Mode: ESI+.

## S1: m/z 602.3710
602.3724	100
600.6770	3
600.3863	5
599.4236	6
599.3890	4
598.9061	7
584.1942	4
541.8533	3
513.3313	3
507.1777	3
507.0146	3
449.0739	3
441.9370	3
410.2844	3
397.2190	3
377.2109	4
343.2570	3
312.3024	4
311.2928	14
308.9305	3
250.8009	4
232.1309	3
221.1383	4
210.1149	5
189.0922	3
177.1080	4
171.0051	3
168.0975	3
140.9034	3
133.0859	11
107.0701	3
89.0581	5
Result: By mass alone: 133.0859 C6H13O3+, 107.0701 C4H11O3+. No formula scored well. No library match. Observed at 448 s.

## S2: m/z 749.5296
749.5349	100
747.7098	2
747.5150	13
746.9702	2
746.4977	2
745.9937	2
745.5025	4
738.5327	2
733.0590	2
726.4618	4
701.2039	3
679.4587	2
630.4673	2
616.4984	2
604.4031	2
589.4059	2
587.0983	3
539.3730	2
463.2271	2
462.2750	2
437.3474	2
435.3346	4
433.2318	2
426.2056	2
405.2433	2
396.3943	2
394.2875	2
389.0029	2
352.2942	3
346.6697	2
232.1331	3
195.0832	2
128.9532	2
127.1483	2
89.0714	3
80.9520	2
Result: By mass alone: 127.1483 C9H19+, 89.0714 C3H9N2O+. No formula scored well. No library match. Observed at 439 s.

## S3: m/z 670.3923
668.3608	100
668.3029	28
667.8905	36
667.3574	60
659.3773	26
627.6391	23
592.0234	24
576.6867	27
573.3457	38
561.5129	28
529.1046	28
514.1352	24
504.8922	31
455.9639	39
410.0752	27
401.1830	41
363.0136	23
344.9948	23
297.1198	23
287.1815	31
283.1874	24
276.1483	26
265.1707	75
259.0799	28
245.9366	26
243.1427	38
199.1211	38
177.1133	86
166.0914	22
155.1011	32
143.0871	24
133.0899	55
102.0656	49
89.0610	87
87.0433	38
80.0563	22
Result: By mass alone: 102.0656 C3H8N3O+, 87.0433 C4H7O2+. No formula scored well. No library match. Observed at 214 s.

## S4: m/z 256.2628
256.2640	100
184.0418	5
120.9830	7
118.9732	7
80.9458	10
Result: Ion formula probably C16H34NO+. Observed at 458 s.

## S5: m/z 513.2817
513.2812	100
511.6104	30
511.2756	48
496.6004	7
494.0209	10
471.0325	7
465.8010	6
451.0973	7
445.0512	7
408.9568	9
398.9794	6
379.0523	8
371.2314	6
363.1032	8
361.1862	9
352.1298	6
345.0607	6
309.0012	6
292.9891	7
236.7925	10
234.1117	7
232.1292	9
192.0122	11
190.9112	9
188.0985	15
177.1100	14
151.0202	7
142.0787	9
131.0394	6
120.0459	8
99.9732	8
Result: Ion formula probably C28H42NaO7+. This ion alone may not settle the call. Much of the strong signal is not assigned to this ion. Observed at 219 s.
